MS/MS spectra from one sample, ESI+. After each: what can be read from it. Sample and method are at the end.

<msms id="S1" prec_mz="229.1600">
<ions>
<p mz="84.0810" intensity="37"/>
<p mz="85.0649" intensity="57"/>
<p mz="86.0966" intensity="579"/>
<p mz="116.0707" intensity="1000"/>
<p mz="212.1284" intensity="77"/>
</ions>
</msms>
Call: Fragments with one fitting formula: 85.0649 C5H9O+. It comes off at 2.1 min.

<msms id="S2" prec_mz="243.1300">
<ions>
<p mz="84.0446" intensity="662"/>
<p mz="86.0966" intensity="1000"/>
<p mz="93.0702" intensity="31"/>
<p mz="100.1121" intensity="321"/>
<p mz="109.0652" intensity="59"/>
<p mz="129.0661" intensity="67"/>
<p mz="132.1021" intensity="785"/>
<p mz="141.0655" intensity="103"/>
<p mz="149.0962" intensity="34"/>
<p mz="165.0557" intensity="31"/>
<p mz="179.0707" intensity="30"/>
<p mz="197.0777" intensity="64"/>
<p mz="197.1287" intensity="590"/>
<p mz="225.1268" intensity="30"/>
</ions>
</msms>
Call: Fragments with one fitting formula: 132.1021 C6H14NO2+, 100.1121 C6H14N+, 86.0966 C5H12N+. It comes off at 2.0 min.

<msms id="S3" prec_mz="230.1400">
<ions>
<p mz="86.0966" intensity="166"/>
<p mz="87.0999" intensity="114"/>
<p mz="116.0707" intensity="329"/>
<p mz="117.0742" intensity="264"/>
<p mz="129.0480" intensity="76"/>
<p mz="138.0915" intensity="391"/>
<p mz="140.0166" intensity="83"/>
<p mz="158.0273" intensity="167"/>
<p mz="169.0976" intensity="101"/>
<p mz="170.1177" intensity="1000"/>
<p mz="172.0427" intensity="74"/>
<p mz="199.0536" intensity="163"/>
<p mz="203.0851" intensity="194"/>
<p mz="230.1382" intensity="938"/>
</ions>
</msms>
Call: Fragments with one fitting formula: 170.1177 C9H16NO2+, 138.0915 C8H12NO+, 116.0707 C5H10NO2+, 86.0966 C5H12N+. It comes off at 2.2 min.

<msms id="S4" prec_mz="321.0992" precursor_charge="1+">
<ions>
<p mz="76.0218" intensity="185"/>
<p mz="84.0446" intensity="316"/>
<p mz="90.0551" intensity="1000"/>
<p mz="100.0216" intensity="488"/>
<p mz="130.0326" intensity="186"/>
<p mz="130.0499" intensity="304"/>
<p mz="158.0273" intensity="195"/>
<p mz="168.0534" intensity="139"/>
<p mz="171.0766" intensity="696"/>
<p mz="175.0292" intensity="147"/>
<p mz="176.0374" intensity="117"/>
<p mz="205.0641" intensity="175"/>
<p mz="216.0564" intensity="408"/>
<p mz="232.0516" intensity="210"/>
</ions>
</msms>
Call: Fragments with one fitting formula: 130.0499 C5H8NO3+, 90.0551 C3H8NO2+, 84.0446 C4H6NO+. It comes off at 2.1 min.

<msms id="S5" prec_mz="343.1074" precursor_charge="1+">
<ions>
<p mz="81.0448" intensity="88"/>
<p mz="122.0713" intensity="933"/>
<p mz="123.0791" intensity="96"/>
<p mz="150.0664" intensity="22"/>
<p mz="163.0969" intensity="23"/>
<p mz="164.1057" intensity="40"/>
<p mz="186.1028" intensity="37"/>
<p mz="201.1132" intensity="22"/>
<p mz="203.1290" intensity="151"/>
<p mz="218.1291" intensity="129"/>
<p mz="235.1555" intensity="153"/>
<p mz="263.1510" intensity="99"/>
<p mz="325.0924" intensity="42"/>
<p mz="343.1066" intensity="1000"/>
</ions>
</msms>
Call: Tentative formulas, best first: C13H19N4O5S+, score 0.35. Neutral losses: SO3 to 263.1510. Fragments with one fitting formula: 122.0713 C6H8N3+, 81.0448 C4H5N2+. It comes off at 2.3 min.

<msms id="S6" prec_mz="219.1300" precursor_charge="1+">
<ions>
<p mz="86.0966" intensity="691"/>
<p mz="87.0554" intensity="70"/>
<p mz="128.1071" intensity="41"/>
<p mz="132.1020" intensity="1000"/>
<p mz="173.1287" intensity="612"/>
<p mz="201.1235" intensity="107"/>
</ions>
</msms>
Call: No annotation. It comes off at 1.7 min.

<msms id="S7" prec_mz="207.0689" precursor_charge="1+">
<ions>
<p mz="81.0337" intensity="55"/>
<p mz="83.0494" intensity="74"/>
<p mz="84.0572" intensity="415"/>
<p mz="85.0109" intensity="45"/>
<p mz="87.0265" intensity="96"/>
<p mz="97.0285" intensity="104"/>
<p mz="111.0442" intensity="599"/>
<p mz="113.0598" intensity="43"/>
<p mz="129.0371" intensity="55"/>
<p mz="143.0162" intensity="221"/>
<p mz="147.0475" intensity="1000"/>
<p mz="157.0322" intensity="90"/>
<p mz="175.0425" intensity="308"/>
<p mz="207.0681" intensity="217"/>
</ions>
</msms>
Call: Likely formula C8H14O4S ([M+H]+, ion C8H15O4S+). It comes off at 2.4 min.
Annotated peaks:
  81.0337 C5H5O+
  83.0494 C5H7O+
  85.0109 C4H5S+
  87.0265 C4H7S+
  97.0285 C5H5O2+
  111.0442 C6H7O2+ (loss of C2H8O2S)
  113.0598 C6H9O2+ (loss of C2H6O2S)
  129.0371 C6H9OS+ (loss of C2H6O3)
  143.0162 C6H7O2S+ (loss of C2H8O2)
  147.0475 C6H11O2S+ (loss of C2H4O2)
  157.0322 C7H9O2S+ (loss of CH6O2)
  175.0425 C7H11O3S+ (loss of CH4O)
  207.0681 C8H15O4S+ (precursor)

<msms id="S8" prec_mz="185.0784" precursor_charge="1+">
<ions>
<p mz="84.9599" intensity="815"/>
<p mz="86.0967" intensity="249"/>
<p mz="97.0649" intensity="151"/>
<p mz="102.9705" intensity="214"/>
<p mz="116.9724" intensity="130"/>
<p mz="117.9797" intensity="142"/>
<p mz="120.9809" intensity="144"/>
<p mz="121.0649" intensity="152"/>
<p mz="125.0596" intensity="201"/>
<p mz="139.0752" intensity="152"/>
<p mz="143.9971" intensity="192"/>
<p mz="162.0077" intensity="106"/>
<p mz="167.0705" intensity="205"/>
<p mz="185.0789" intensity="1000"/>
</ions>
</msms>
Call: Unassigned. It comes off at 1.9 min.

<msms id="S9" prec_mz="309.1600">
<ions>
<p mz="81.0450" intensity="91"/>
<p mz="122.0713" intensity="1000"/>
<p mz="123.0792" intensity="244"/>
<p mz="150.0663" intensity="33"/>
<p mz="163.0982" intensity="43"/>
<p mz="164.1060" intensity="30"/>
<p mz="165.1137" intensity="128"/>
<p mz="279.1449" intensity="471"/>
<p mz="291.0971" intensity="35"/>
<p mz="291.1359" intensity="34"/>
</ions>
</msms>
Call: Fragments with one fitting formula: 165.1137 C8H13N4+, 122.0713 C6H8N3+, 81.0450 C4H5N2+. It comes off at 2.2 min.

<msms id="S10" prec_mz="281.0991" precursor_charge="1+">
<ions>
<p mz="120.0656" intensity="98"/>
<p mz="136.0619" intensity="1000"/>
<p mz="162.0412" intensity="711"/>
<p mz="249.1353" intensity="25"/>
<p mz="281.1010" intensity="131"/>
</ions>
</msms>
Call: [M+H]+ of C10H12N6O4; best candidate, uncertain: 3-hydroxy-2-(7H-purin-6-ylcarbamoylamino)butanoic acid, CC(O)C(NC(=O)Nc1ncnc2nc[nH]c12)C(=O)O. It comes off at 2.4 min.
Possible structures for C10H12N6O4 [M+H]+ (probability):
  3-hydroxy-2-(7H-purin-6-ylcarbamoylamino)butanoic acid, CC(O)C(NC(=O)Nc1ncnc2nc[nH]c12)C(=O)O (66%)
  other (34%)
Annotated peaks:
  120.0656 C4H10NO3+
  136.0619 C5H6N5+
  162.0412 C6H4N5O+
  281.1010 C10H13N6O4+ (precursor)

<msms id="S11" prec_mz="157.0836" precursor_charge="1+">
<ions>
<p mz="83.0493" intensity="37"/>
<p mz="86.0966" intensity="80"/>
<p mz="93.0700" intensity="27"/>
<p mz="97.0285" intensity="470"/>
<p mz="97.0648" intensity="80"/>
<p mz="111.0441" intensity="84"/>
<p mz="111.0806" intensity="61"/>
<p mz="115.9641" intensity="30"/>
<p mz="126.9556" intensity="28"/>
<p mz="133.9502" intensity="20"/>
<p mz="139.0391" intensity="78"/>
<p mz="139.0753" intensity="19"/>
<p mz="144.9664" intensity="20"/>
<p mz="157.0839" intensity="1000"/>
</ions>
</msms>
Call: Fragments with one fitting formula: 111.0441 C6H7O2+, 97.0285 C5H5O2+, 83.0493 C5H7O+. It comes off at 1.9 min.

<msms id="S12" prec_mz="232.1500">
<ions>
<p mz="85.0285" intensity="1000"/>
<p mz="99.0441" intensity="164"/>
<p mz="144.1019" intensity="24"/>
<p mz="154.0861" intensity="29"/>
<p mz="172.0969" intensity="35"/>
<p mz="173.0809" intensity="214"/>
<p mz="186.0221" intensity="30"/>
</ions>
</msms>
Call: Not annotated. It comes off at 1.7 min.

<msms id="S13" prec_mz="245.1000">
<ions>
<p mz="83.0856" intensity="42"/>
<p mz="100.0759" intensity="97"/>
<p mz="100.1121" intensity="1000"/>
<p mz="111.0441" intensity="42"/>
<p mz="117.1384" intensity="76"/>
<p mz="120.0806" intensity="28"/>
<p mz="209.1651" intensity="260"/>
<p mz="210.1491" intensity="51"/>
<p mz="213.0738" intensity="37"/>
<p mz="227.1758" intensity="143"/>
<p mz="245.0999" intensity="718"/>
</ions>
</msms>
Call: Fragments with one fitting formula: 100.0759 C5H10NO+. It comes off at 2.1 min.

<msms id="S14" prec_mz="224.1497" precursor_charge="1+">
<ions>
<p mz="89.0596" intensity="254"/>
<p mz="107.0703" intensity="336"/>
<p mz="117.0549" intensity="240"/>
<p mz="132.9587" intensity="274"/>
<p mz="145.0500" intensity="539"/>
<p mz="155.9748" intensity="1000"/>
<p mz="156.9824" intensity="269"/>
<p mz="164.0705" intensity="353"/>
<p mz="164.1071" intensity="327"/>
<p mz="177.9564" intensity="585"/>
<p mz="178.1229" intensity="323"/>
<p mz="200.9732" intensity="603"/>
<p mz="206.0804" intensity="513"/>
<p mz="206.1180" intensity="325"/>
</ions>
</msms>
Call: Fragments with one fitting formula: 107.0703 C4H11O3+, 89.0596 C4H9O2+. It comes off at 2.1 min.

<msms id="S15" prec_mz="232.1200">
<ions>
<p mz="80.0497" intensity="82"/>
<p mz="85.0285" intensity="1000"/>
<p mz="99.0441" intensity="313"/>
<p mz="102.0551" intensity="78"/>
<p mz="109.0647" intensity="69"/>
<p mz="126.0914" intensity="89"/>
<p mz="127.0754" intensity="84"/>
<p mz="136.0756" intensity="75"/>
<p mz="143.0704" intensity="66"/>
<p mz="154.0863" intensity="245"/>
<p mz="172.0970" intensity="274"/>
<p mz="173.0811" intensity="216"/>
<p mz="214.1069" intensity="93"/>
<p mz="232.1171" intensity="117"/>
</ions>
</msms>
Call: Fragments with one fitting formula: 172.0970 C8H14NO3+, 154.0863 C8H12NO2+, 143.0704 C7H11O3+, 127.0754 C7H11O2+, 126.0914 C7H12NO+, 109.0647 C7H9O+, 102.0551 C4H8NO2+, 99.0441 C5H7O2+, 85.0285 C4H5O2+, 80.0497 C5H6N+. It comes off at 1.6 min.

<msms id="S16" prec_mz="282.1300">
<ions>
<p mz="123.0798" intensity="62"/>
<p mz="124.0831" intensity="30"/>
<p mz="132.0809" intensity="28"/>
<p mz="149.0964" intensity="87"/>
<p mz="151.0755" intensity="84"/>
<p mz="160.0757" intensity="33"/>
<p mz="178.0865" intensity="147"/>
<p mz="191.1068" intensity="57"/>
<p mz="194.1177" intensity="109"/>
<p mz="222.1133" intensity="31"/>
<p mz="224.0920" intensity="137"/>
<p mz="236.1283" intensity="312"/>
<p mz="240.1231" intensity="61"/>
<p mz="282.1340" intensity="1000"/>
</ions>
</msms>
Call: Fragments with one fitting formula: 132.0809 C9H10N+. It comes off at 1.9 min.

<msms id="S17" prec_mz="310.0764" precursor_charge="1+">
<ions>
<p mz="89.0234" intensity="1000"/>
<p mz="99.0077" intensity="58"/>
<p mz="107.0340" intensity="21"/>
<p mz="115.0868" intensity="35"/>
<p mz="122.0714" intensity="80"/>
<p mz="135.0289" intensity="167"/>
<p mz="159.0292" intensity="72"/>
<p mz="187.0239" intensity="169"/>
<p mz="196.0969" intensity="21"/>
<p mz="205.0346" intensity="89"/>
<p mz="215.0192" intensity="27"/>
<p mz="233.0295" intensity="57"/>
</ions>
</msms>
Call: Best ion formula, uncertain: C10H16NO10+. It comes off at 1.6 min.
Possible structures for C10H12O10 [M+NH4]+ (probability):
  CC(=O)OC(CC(=O)OC(CC(=O)O)C(=O)O)C(=O)O (in silico) (6%)
  CC(=O)OC(CC(=O)O)C(=O)OC(CC(=O)O)C(=O)O (in silico) (5%)
  CC(=O)OC(CC(=O)O)C(=O)OC(=O)C(O)CC(=O)O (4%)
  other (85%)
Annotated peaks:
  89.0234 C3H5O3+
  99.0077 C4H3O3+
  135.0289 C4H7O5+
  159.0292 C6H7O5+
  187.0239 C7H7O6+
  205.0346 C7H9O7+
  233.0295 C8H9O8+ (loss of C2H7NO2)

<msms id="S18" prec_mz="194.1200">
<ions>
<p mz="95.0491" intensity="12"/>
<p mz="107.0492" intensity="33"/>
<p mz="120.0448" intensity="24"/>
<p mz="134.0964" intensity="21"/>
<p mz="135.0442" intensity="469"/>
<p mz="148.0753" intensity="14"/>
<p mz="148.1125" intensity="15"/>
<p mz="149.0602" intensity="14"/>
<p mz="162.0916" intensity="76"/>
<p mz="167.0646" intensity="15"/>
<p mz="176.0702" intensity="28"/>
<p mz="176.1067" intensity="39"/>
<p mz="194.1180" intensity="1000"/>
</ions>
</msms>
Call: Likely formula C11H15NO2 ([M+H]+, ion C11H16NO2+). It comes off at 2.4 min.
Possible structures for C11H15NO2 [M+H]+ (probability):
  1,3-Benzodioxolylbutanamine, CCC(N)Cc1ccc2c(c1)OCO2 (4%)
  CNC(C)Cc1cccc(C(=O)O)c1 (in silico) (3%)
  2-phenyl-2-(propan-2-ylamino)acetic acid, CC(C)NC(C(=O)O)c1ccccc1 (3%)
  other (90%)
Annotated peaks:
  107.0492 C7H7O+ (loss of C4H9NO)
  120.0448 C7H6NO+ (loss of C4H10O)
  134.0964 C9H12N+ (loss of C2H4O2)
  135.0442 C8H7O2+ (loss of C3H9N)
  162.0916 C10H12NO+ (loss of CH4O)
  176.1067 C11H14NO+ (loss of H2O)
  194.1180 C11H16NO2+ (precursor)

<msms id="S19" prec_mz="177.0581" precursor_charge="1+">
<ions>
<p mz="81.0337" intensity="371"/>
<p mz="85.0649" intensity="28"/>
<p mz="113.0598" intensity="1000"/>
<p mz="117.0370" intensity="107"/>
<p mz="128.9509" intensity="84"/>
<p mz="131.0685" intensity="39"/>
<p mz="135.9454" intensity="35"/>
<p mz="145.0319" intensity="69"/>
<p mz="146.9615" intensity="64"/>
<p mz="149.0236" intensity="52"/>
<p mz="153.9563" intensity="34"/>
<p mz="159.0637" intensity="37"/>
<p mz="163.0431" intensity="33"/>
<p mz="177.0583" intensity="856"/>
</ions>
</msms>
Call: Tentative formulas, best first: C7H13O3S+, score 0.69. If C7H13O3S+: peaks explained: 145.0319 C6H9O2S+, 117.0370 C5H9OS+, 113.0598 C6H9O2+, 81.0337 C5H5O+. Neutral losses: C2H4O2 to 117.0370. It comes off at 2.4 min.

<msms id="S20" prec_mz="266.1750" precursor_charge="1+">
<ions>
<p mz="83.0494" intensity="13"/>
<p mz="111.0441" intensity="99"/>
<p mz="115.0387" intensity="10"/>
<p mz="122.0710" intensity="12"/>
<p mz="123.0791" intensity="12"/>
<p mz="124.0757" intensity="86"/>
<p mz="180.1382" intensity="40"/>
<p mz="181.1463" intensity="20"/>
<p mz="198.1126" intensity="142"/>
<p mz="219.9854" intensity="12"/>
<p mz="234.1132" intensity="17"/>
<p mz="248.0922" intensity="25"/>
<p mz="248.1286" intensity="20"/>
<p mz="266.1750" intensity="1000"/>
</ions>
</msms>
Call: Best ion formula, uncertain: C15H24NO3+. It comes off at 2.4 min.
Annotated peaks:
  83.0494 C5H7O+
  111.0441 C6H7O2+
  115.0387 C5H7O3+
  124.0757 C7H10NO+
  180.1382 C11H18NO+ (loss of C4H6O2)
  198.1126 C10H16NO3+ (loss of C5H8)
  266.1750 C15H24NO3+ (precursor)

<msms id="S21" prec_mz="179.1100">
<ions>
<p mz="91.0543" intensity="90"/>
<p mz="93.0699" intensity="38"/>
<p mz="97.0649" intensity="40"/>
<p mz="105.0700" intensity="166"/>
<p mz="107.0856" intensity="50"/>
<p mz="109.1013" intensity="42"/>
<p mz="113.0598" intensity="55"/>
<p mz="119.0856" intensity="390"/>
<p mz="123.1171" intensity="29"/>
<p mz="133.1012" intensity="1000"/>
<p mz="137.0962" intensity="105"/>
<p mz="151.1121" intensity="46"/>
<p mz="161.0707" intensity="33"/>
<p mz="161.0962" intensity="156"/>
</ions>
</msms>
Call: Unknown. It comes off at 2.3 min.

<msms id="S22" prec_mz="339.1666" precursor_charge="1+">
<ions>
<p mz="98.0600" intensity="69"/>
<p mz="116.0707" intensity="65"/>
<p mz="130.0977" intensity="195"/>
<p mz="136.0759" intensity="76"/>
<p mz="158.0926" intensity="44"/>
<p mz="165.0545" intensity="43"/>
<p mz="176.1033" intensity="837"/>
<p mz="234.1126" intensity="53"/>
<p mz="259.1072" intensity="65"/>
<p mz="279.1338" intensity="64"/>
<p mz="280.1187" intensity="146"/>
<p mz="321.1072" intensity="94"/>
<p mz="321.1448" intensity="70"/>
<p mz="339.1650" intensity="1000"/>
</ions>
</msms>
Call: Best ion formula, uncertain: C15H23N4O5+. This scan alone may not settle the call. It comes off at 2.3 min.
Annotated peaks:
  98.0600 C5H8NO+
  116.0707 C5H10NO2+
  130.0977 C5H12N3O+
  136.0759 C8H10NO+
  158.0926 C6H12N3O2+
  165.0545 C9H9O3+
  176.1033 C6H14N3O3+
  234.1126 C13H16NO3+
  259.1072 C14H15N2O3+ (loss of CH8N2O2)
  279.1338 C14H19N2O4+ (loss of CH4N2O)
  280.1187 C14H18NO5+ (loss of CH5N3)
  339.1650 C15H23N4O5+ (precursor)

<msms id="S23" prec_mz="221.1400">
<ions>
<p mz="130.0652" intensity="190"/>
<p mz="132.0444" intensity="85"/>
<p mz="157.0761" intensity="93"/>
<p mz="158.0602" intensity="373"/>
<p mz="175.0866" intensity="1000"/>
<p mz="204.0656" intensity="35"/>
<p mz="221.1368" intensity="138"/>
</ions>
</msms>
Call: Tentative formulas, best first: C11H17N4O+, score 0.82. If C11H17N4O+: fragment formulas: 175.0866 C10H11N2O+, 157.0761 C10H9N2+, 132.0444 C8H6NO+, 130.0652 C9H8N+. It comes off at 1.7 min.

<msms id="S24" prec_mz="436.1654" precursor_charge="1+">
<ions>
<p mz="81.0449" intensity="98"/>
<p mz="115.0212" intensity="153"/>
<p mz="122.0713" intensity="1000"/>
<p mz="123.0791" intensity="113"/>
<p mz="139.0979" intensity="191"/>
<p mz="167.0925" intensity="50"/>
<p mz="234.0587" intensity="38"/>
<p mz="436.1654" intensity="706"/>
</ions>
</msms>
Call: Tentative formulas, best first: C19H26N5O5S+, score 0.49. Fragments with one fitting formula: 139.0979 C6H11N4+, 122.0713 C6H8N3+, 81.0449 C4H5N2+. It comes off at 2.4 min.

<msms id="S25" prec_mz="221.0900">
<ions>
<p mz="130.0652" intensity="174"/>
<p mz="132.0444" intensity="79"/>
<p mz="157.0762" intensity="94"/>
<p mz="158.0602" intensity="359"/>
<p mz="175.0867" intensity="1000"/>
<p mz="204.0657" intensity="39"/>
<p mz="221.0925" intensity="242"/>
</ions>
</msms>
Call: Likely formula C11H12N2O3 ([M+H]+, ion C11H13N2O3+). Likely class: Carboxylic acids and derivatives. It comes off at 1.7 min.
Possible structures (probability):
  Oxindolylalanine, NC(CC1C(=O)Nc2ccccc21)C(=O)O as [M+H]+ (10%)
  2-hydroxy-tryptophan, NC(Cc1c(O)[nH]c2ccccc12)C(=O)O as [M+H]+ (6%)
  NC(Cc1cccc(CC(=O)NO)c1)C(=O)O as [M+H-H2O]+ (3%)
  other (81%)
Annotated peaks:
  130.0652 C9H8N+ (loss of C2H5NO3)
  132.0444 C8H6NO+ (loss of C3H7NO2)
  157.0762 C10H9N2+ (loss of CH2O2 + H2O)
  158.0602 C10H8NO+ (loss of CH5NO2)
  175.0867 C10H11N2O+ (loss of CH2O2)
  221.0925 C11H13N2O3+ (precursor)

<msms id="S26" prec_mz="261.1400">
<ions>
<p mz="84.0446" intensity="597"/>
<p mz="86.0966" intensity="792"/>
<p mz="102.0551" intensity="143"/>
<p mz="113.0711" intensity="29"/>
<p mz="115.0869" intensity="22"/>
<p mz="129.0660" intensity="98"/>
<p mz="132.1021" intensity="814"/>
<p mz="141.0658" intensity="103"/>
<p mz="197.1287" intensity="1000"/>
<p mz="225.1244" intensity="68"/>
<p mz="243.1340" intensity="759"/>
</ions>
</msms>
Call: Fragments with one fitting formula: 132.1021 C6H14NO2+, 129.0660 C5H9N2O2+, 102.0551 C4H8NO2+, 86.0966 C5H12N+, 84.0446 C4H6NO+. It comes off at 2.0 min.

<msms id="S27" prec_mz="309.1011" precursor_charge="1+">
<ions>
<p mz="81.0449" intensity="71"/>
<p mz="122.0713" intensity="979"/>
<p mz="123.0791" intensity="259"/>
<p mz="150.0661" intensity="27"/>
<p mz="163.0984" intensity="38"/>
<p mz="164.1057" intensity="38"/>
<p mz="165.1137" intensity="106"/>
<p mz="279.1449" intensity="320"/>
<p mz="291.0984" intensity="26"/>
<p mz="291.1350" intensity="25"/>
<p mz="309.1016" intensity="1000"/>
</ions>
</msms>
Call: [M+H]+ of C13H16N4O3S; best candidate, uncertain: cycotiamine, CC(=C1CCOC(=O)S1)N(C=O)Cc1cnc(C)nc1N. It comes off at 2.2 min.
Possible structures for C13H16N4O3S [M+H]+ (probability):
  cycotiamine, CC(=C1CCOC(=O)S1)N(C=O)Cc1cnc(C)nc1N (53%)
  other (47%)
Annotated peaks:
  81.0449 C4H5N2+
  122.0713 C6H8N3+
  123.0791 C6H9N3+•
  165.1137 C8H13N4+
  309.1016 C13H17N4O3S+ (precursor)

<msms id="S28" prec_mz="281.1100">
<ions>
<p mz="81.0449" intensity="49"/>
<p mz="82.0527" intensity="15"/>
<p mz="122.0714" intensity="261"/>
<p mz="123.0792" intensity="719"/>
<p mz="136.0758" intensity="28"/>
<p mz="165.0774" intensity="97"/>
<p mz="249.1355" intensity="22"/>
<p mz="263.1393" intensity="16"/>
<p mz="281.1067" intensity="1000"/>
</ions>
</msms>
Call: Tentative formulas, best first: C8H17N4O7+, score 0.30. Fragments with one fitting formula: 81.0449 C4H5N2+. It comes off at 1.9 min.

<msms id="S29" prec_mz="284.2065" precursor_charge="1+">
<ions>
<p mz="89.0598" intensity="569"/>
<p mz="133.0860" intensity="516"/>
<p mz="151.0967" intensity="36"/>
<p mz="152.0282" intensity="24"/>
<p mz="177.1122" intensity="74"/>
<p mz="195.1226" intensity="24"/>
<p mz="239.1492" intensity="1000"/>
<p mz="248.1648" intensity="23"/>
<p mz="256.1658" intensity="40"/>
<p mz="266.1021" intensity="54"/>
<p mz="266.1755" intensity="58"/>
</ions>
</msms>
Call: [M+NH4]+ of C12H26O6; best candidate, uncertain: 3,6,9,12,15-Pentaoxaheptadecan-1-ol, CCOCCOCCOCCOCCOCCO. Likely class: Organooxygen compounds. It comes off at 2.2 min.
Possible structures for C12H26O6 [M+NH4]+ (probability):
  3,6,9,12,15-Pentaoxaheptadecan-1-ol, CCOCCOCCOCCOCCOCCO (53%)
  other (47%)
Annotated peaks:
  89.0598 C4H9O2+
  133.0860 C6H13O3+
  239.1492 C10H23O6+ (loss of C2H7N)

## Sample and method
Organism: Pseudo-nitzschia hasleana
Mass spectrometer: Q-Exactive
Study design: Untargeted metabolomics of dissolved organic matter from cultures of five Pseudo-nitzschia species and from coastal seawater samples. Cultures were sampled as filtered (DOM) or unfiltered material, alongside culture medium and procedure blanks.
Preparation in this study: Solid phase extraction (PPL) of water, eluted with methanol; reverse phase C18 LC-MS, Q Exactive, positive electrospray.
Run details: material: culture dissolved organic matter; extract: unfiltered
Project: Pseudonitzschia Metabolomes
Keywords: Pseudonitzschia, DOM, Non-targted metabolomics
